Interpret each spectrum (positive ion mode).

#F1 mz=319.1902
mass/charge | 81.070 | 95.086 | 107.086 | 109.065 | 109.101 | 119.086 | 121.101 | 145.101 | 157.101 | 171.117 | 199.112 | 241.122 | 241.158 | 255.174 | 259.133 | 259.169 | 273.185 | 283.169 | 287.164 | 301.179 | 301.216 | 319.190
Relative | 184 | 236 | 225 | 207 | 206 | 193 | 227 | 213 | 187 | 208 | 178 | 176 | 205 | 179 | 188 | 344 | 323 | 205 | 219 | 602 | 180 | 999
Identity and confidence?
The ion is C19H27O4+. Confidence 1.00. Eluted at 574 s.
Annotated peaks: 319.190 C19H27O4+ (precursor); 287.164 C18H23O3+ (CH4O lost); 283.169 C19H23O2+ (2 H2O lost); 273.185 C18H25O2+ (CH2O2 lost); 259.169 C17H23O2+ (C2H4O2 lost); 259.133 C16H19O3+ (C3H8O lost); 255.174 C18H23O+ (CH2O2 + H2O lost); 241.158 C17H21O+ (C2H6O3 lost); 241.122 C16H17O2+ (C3H10O2 lost); 199.112 C14H15O+; 171.117 C13H15+; 157.101 C12H13+; 145.101 C11H13+; 121.101 C9H13+; 119.086 C9H11+; 109.101 C8H13+; 109.065 C7H9O+; 107.086 C8H11+; 95.086 C7H11+; 81.070 C6H9+

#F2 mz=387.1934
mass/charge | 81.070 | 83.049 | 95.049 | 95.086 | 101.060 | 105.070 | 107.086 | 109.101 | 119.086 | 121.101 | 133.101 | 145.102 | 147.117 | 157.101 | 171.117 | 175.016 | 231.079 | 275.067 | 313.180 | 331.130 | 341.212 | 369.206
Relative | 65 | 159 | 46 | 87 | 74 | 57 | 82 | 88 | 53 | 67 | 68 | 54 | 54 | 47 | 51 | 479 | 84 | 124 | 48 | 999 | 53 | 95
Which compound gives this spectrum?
Tentative formulas, best first: C24H28NaO3+ (score 0.10, explains 86%). Neutral losses: C4H8 to 331.130. By mass alone: 171.117 C13H15+, 147.117 C11H15+, 145.102 C11H13+, 133.101 C10H13+, 121.101 C9H13+, 119.086 C9H11+, 109.101 C8H13+, 107.086 C8H11+, 105.070 C8H9+, 101.060 C5H9O2+, 95.086 C7H11+, 83.049 C5H7O+, 81.070 C6H9+. Eluted at 575 s.

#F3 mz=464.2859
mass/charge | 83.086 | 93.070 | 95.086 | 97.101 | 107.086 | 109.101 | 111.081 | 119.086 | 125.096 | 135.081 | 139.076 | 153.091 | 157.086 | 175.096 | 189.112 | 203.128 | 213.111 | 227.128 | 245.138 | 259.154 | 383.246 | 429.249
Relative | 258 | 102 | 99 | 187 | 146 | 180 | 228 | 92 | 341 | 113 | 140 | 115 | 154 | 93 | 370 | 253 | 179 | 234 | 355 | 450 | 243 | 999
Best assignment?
Tentative composition C22H42NO9+. Eluted at 592 s.
Annotated peaks: 429.249 C22H37O8+ (H2O + NH3 lost); 259.154 C13H23O5+; 245.138 C12H21O5+; 227.128 C12H19O4+; 203.128 C10H19O4+; 189.112 C9H17O4+; 175.096 C8H15O4+; 157.086 C8H13O3+; 153.091 C9H13O2+; 139.076 C8H11O2+; 135.081 C9H11O+; 125.096 C8H13O+; 119.086 C9H11+; 111.081 C7H11O+; 109.101 C8H13+; 107.086 C8H11+; 97.101 C7H13+; 95.086 C7H11+; 93.070 C7H9+; 83.086 C6H11+

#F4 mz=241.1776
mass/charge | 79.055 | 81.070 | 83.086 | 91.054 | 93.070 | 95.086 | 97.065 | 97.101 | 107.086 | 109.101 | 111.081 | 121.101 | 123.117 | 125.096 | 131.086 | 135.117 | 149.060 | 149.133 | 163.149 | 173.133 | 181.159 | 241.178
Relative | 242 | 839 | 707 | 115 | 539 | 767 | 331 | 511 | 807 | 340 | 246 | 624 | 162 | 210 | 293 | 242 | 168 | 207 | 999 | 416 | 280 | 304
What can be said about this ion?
C12H26NaO3+; most likely C12H26O3 as [M+Na]+. No structure assigned. Class: Organooxygen compounds. This ion alone may not settle the call. Confidence 0.86. Eluted at 595 s.
Annotated peaks: 241.178 C12H26NaO3+ (precursor); 181.159 C12H21O+ (H5NaO2 lost); 163.149 C12H19+ (H7NaO3 lost); 149.133 C11H17+ (CH9NaO3 lost); 135.117 C10H15+; 125.096 C8H13O+; 123.117 C9H15+; 121.101 C9H13+; 111.081 C7H11O+; 109.101 C8H13+; 107.086 C8H11+; 97.101 C7H13+; 97.065 C6H9O+; 95.086 C7H11+; 93.070 C7H9+; 83.086 C6H11+; 81.070 C6H9+; 79.055 C6H7+

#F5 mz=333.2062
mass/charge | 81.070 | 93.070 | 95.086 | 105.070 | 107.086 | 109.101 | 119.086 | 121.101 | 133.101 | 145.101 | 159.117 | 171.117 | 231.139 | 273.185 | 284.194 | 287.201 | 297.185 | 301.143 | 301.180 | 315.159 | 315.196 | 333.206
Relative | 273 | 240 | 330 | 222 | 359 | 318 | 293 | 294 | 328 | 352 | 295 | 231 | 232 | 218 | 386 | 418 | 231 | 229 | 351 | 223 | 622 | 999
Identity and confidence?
C20H29O4+; most likely C20H28O4 as [M+H]+. No structure assigned. Confidence 0.85. Eluted at 598 s.
Annotated peaks: 333.206 C20H29O4+ (precursor); 315.196 C20H27O3+ (H2O lost); 301.180 C19H25O3+ (CH4O lost); 297.185 C20H25O2+ (2 H2O lost); 287.201 C19H27O2+ (CH2O2 lost); 273.185 C18H25O2+ (C2H4O2 lost); 231.139 C15H19O2+; 171.117 C13H15+; 159.117 C12H15+; 145.101 C11H13+; 133.101 C10H13+; 121.101 C9H13+; 119.086 C9H11+; 109.101 C8H13+; 107.086 C8H11+; 105.070 C8H9+; 95.086 C7H11+; 93.070 C7H9+; 81.070 C6H9+

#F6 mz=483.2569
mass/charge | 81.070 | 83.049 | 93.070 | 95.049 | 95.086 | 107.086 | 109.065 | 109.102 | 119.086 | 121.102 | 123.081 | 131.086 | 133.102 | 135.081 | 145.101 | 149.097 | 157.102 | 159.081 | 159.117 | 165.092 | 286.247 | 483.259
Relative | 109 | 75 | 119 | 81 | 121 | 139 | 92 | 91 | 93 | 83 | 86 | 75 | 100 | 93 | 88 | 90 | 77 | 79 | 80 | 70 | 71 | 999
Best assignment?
Tentative composition C23H40NaO9+. Eluted at 605 s.
Annotated peaks: 483.259 C23H40NaO9+ (precursor); 165.092 C10H13O2+; 159.117 C12H15+; 159.081 C11H11O+; 157.102 C12H13+; 149.097 C10H13O+; 145.101 C11H13+; 135.081 C9H11O+; 133.102 C10H13+; 131.086 C10H11+; 123.081 C8H11O+; 121.102 C9H13+; 119.086 C9H11+; 109.102 C8H13+; 109.065 C7H9O+; 107.086 C8H11+; 95.086 C7H11+; 95.049 C6H7O+; 93.070 C7H9+; 83.049 C5H7O+; 81.070 C6H9+

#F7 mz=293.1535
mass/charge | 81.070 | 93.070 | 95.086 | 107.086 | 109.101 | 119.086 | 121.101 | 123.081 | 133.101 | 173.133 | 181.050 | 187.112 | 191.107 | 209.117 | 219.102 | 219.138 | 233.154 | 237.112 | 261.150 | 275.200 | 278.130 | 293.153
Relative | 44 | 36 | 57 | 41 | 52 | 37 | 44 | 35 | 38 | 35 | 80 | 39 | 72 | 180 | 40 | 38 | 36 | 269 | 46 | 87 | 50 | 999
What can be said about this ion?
By mass alone: 173.133 C13H17+, 133.101 C10H13+, 123.081 C8H11O+, 121.101 C9H13+, 119.086 C9H11+, 109.101 C8H13+, 107.086 C8H11+, 95.086 C7H11+, 93.070 C7H9+, 81.070 C6H9+. Eluted at 611 s.

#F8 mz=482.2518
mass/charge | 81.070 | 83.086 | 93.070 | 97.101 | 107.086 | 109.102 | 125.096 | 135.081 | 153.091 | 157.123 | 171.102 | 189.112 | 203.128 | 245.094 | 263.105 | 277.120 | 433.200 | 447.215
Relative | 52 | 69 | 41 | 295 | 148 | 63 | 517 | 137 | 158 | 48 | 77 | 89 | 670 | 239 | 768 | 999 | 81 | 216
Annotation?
Tentative composition C22H41ClNO8+. Confidence 0.53. Eluted at 611 s.
Annotated peaks: 447.215 C22H36ClO7+ (H2O + NH3 lost); 433.200 C21H34ClO7+ (CH7NO lost); 277.120 C13H22ClO4+; 263.105 C12H20ClO4+; 245.094 C12H18ClO3+; 203.128 C10H19O4+; 189.112 C9H17O4+; 171.102 C9H15O3+; 157.123 C9H17O2+; 153.091 C9H13O2+; 135.081 C9H11O+; 125.096 C8H13O+; 109.102 C8H13+; 107.086 C8H11+; 97.101 C7H13+; 93.070 C7H9+; 83.086 C6H11+; 81.070 C6H9+

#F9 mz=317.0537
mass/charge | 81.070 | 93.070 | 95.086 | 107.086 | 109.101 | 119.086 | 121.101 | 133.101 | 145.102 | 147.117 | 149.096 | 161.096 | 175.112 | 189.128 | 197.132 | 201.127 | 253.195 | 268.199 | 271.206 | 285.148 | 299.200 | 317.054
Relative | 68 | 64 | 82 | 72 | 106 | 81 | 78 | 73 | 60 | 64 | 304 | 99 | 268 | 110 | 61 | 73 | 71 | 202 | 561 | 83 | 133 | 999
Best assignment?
By mass alone: 109.101 C8H13+, 107.086 C8H11+, 95.086 C7H11+, 93.070 C7H9+, 81.070 C6H9+. Eluted at 613 s.

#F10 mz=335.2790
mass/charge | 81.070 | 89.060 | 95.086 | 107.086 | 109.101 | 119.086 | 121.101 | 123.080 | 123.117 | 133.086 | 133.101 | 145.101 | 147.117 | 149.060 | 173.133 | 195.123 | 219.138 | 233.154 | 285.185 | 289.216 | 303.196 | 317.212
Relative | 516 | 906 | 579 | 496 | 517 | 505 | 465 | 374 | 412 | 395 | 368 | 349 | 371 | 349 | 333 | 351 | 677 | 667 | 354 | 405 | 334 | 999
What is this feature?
C18H39O5+; most likely C18H38O5 as [M+H]+. No structure assigned. Confidence 0.82. Eluted at 623 s.
Annotated peaks: 195.123 C8H19O5+; 173.133 C13H17+; 147.117 C11H15+; 145.101 C11H13+; 133.101 C10H13+; 123.117 C9H15+; 123.080 C8H11O+; 121.101 C9H13+; 119.086 C9H11+; 109.101 C8H13+; 107.086 C8H11+; 95.086 C7H11+; 81.070 C6H9+

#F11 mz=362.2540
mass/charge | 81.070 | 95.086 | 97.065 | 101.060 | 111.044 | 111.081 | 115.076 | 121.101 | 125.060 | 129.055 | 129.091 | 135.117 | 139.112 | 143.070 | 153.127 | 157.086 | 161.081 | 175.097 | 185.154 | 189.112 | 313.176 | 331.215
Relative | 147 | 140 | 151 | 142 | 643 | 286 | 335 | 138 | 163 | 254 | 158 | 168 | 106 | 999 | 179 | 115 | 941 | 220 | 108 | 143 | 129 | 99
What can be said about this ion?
C18H36NO6+; most likely C18H32O6 as [M+NH4]+. No structure assigned. Confidence 0.87. Eluted at 624 s.
Annotated peaks: 189.112 C9H17O4+; 185.154 C11H21O2+; 175.097 C8H15O4+; 161.081 C7H13O4+; 157.086 C8H13O3+; 153.127 C10H17O+; 143.070 C7H11O3+; 139.112 C9H15O+; 135.117 C10H15+; 129.091 C7H13O2+; 129.055 C6H9O3+; 125.060 C7H9O2+; 121.101 C9H13+; 115.076 C6H11O2+; 111.081 C7H11O+; 111.044 C6H7O2+; 101.060 C5H9O2+; 97.065 C6H9O+; 95.086 C7H11+; 81.070 C6H9+

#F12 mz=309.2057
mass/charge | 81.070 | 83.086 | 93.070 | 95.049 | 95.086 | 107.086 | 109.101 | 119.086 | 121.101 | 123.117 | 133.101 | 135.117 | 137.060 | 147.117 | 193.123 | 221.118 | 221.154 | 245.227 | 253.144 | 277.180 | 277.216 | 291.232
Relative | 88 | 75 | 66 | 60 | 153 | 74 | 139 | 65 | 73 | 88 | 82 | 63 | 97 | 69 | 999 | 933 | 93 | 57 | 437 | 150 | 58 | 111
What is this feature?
C18H29O4+; most likely C18H28O4 as [M+H]+. No structure assigned. Confidence 0.83. Eluted at 633 s.
Annotated peaks: 277.180 C17H25O3+ (CH4O lost); 253.144 C14H21O4+ (C4H8 lost); 221.154 C14H21O2+ (C4H8O2 lost); 221.118 C13H17O3+ (C5H12O lost); 193.123 C12H17O2+; 147.117 C11H15+; 137.060 C8H9O2+; 135.117 C10H15+; 133.101 C10H13+; 123.117 C9H15+; 121.101 C9H13+; 119.086 C9H11+; 109.101 C8H13+; 107.086 C8H11+; 95.086 C7H11+; 95.049 C6H7O+; 93.070 C7H9+; 83.086 C6H11+; 81.070 C6H9+

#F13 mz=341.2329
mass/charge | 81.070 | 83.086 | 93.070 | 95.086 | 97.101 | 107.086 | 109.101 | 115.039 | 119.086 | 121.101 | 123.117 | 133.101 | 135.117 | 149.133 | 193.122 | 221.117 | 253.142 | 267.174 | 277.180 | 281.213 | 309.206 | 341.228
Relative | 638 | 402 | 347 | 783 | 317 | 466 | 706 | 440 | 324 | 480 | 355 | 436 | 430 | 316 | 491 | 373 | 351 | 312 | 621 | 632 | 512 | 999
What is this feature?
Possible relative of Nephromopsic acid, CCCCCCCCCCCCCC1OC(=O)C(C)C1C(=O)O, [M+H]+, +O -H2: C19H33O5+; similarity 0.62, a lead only. Tentative formulas, best first: C19H33O5+ (score 0.50, explains 85%). Assuming C19H33O5+: assigned ions: 309.206 C18H29O4+, 277.180 C17H25O3+, 193.122 C12H17O2+, 149.133 C11H17+, 135.117 C10H15+, 133.101 C10H13+, 123.117 C9H15+, 121.101 C9H13+, 119.086 C9H11+, 115.039 C5H7O3+, 109.101 C8H13+, 107.086 C8H11+, 97.101 C7H13+, 95.086 C7H11+, 93.070 C7H9+, 83.086 C6H11+, 81.070 C6H9+. Neutral losses: CH4O to 309.206, C2H4O2 to 281.213. Eluted at 636 s.

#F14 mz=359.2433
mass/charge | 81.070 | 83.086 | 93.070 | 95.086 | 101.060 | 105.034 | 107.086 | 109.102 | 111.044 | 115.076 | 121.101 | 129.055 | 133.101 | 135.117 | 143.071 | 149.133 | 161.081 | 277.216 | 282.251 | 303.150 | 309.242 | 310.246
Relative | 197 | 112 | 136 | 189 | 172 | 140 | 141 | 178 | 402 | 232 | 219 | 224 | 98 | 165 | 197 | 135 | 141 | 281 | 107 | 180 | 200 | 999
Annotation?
C19H35O6+; most likely C19H34O6 as [M+H]+. No structure assigned. Class: Fatty Acyls. Confidence 0.95. Eluted at 639 s.
Annotated peaks: 277.216 C18H29O2+ (CH6O4 lost); 161.081 C7H13O4+; 149.133 C11H17+; 143.071 C7H11O3+; 135.117 C10H15+; 133.101 C10H13+; 129.055 C6H9O3+; 121.101 C9H13+; 115.076 C6H11O2+; 111.044 C6H7O2+; 109.102 C8H13+; 107.086 C8H11+; 105.034 C7H5O+; 101.060 C5H9O2+; 95.086 C7H11+; 93.070 C7H9+; 83.086 C6H11+; 81.070 C6H9+

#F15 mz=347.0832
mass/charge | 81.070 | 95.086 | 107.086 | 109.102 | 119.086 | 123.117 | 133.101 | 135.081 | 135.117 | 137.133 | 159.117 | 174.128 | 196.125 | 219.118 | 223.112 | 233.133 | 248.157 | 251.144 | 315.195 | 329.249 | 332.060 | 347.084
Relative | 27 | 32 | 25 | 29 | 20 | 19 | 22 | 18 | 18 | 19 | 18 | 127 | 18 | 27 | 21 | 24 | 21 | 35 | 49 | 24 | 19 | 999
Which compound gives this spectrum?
By mass alone: 137.133 C10H17+, 135.117 C10H15+, 135.081 C9H11O+, 133.101 C10H13+, 123.117 C9H15+, 119.086 C9H11+, 109.102 C8H13+, 107.086 C8H11+, 95.086 C7H11+, 81.070 C6H9+. Eluted at 645 s.

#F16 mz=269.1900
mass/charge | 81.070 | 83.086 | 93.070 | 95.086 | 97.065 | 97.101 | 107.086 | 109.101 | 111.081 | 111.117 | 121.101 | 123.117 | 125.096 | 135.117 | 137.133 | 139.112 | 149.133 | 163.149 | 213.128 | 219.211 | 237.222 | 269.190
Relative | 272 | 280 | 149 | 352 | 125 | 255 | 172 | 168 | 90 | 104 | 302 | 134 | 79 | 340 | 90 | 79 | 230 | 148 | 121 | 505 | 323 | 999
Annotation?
The ion is C19H25O+. Confidence 1.00. Eluted at 652 s.
Annotated peaks: 269.190 C19H25O+ (precursor); 213.128 C15H17O+ (C4H8 lost); 163.149 C12H19+; 149.133 C11H17+; 139.112 C9H15O+; 137.133 C10H17+; 135.117 C10H15+; 125.096 C8H13O+; 123.117 C9H15+; 121.101 C9H13+; 111.117 C8H15+; 111.081 C7H11O+; 109.101 C8H13+; 107.086 C8H11+; 97.101 C7H13+; 97.065 C6H9O+; 95.086 C7H11+; 93.070 C7H9+; 83.086 C6H11+; 81.070 C6H9+

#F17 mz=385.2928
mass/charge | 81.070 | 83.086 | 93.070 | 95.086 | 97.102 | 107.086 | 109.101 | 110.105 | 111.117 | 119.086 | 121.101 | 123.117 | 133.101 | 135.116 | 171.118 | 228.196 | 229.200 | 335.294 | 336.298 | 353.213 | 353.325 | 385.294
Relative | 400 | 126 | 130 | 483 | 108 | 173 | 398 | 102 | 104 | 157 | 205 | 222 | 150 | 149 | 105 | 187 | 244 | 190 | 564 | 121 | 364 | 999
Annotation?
The ion is C20H42NaO5+. Class: Organooxygen compounds. This ion alone may not settle the call. Confidence 0.92. Eluted at 656 s.
Annotated peaks: 385.294 C20H42NaO5+ (precursor); 135.116 C10H15+; 133.101 C10H13+; 123.117 C9H15+; 121.101 C9H13+; 119.086 C9H11+; 111.117 C8H15+; 109.101 C8H13+; 107.086 C8H11+; 97.102 C7H13+; 95.086 C7H11+; 93.070 C7H9+; 83.086 C6H11+; 81.070 C6H9+

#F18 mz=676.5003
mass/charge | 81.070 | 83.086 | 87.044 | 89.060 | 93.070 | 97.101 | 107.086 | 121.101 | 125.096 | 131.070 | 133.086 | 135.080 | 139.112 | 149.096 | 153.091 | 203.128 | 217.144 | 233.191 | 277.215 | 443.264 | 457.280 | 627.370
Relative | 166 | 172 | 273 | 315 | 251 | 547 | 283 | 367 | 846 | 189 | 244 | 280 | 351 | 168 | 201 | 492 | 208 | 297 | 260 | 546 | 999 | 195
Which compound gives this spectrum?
C36H70NO10+; most likely C36H66O10 as [M+NH4]+. No structure assigned. This scan alone may not settle the call. Confidence 0.87. Eluted at 658 s.
Structure candidates for C36H66O10 [M+NH4]+, most likely first: CCCCCCCCCCCCc1ccc(OCCOCCOCCOCCOCCOCCOCCOCCOCCO)cc1 (6%); CCCCOCCOCCOCCOCCOCCOCCOCCOCCOCCOc1ccc(C(C)(C)CC(C)(C)C)cc1 (in silico) (4%); CCCCCCCCc1ccc(OCCOCCOCCOCCOCCOCCOCCOCCOCCOCCCC)cc1 (3%); other (87%)
Annotated peaks: 233.191 C16H25O+; 217.144 C11H21O4+; 203.128 C10H19O4+; 153.091 C9H13O2+; 149.096 C10H13O+; 139.112 C9H15O+; 135.080 C9H11O+; 131.070 C6H11O3+; 125.096 C8H13O+; 121.101 C9H13+; 107.086 C8H11+; 97.101 C7H13+; 93.070 C7H9+; 87.044 C4H7O2+; 83.086 C6H11+; 81.070 C6H9+

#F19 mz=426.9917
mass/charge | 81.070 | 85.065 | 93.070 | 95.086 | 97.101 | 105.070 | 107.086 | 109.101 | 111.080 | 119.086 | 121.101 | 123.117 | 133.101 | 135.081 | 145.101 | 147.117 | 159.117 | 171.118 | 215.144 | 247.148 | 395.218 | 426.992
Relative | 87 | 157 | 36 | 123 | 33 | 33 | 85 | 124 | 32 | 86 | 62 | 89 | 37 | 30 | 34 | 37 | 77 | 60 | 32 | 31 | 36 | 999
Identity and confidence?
By mass alone: 159.117 C12H15+, 147.117 C11H15+, 145.101 C11H13+, 133.101 C10H13+, 123.117 C9H15+, 121.101 C9H13+, 119.086 C9H11+, 111.080 C7H11O+, 109.101 C8H13+, 107.086 C8H11+, 105.070 C8H9+, 97.101 C7H13+, 95.086 C7H11+, 93.070 C7H9+, 85.065 C5H9O+, 81.070 C6H9+. Eluted at 662 s.

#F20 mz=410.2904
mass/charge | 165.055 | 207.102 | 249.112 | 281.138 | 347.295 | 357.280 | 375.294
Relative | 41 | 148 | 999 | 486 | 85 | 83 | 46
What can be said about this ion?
Tentative formulas, best first: C23H40NO5+ (score 0.18, explains 66%). Eluted at 663 s.

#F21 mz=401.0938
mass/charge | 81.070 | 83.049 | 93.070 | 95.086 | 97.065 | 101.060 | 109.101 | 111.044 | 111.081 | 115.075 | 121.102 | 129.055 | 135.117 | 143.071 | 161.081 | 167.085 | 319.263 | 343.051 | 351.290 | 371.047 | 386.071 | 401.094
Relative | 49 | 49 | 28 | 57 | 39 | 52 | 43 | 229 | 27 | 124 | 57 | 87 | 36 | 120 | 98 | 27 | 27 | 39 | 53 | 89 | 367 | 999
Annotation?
Tentative formulas, best first: C14H17N4O10+ (score 0.62, explains 93%); C13H21O14+ (score 0.15, explains 93%); C14H25O9S2+ (score 0.11, explains 93%). Top candidate: [M+H]+ of C14H16N4O10. Assuming C14H17N4O10+: main product ions: 371.047 C12H11N4O10+, 343.051 C11H11N4O9+, 161.081 C7H13O4+, 143.071 C7H11O3+, 135.117 C10H15+, 129.055 C6H9O3+, 121.102 C9H13+, 115.075 C6H11O2+, 111.081 C7H11O+, 111.044 C6H7O2+, 109.101 C8H13+, 101.060 C5H9O2+, 97.065 C6H9O+, 95.086 C7H11+, 93.070 C7H9+, 83.049 C5H7O+, 81.070 C6H9+. Eluted at 664 s.

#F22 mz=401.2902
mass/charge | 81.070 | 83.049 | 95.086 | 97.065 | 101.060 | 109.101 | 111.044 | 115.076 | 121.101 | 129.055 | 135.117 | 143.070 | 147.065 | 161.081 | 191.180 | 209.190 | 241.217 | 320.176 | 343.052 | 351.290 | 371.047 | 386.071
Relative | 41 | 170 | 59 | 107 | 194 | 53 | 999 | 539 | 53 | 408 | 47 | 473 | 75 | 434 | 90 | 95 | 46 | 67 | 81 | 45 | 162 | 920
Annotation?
Tentative composition C22H41O6+. This scan alone may not settle the call. Confidence 0.79. Eluted at 666 s.
Annotated peaks: 241.217 C15H29O2+; 209.190 C14H25O+; 191.180 C14H23+; 161.081 C7H13O4+; 147.065 C6H11O4+; 143.070 C7H11O3+; 135.117 C10H15+; 129.055 C6H9O3+; 121.101 C9H13+; 115.076 C6H11O2+; 111.044 C6H7O2+; 109.101 C8H13+; 101.060 C5H9O2+; 97.065 C6H9O+; 95.086 C7H11+; 83.049 C5H7O+; 81.070 C6H9+

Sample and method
Source given for the study: environmental samples
Mass spectrometer: Q-Exactive
Preparation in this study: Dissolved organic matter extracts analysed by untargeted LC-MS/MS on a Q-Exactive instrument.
Study design: Non-targeted LC-MS/MS of dissolved organic matter extracts from seawater at a pier. Runs appear to cover different sample volumes or extraction amounts (100, 500, 1000, 1L1g) with five replicates each plus blanks.
Method: Q-Exactive LC-MS/MS
Material: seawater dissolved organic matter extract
Dataset: DOM Scripps Pier - 02162016
